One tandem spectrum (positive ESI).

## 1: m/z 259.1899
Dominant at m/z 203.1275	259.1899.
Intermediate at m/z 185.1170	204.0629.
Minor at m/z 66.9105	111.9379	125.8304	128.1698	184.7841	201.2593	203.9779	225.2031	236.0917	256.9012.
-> Best ion formula, uncertain: C14H27O4+. This scan alone may not settle the call. tR 30.4 min.
Chance of each structure for C14H26O4 [M+H]+: Diisobutyl adipate, CC(C)COC(=O)CCCCC(=O)OCC(C)C, p=0.07 | dibutyladipate, CCCCOC(=O)CCCCC(=O)OCCCC, p=0.05 | other, p=0.88
Fragment ions: 185.1170 C10H17O3+ (loss of C4H10O) | 203.1275 C10H19O4+ (loss of C4H8) | 259.1899 C14H27O4+ precursor

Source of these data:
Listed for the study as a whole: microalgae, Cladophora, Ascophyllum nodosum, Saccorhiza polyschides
Mass spectrometer: LTQ Orbitrap
Extract: ethyl acetate
Material: microalgal culture extract
Strain: CCAP 66-22A
Project: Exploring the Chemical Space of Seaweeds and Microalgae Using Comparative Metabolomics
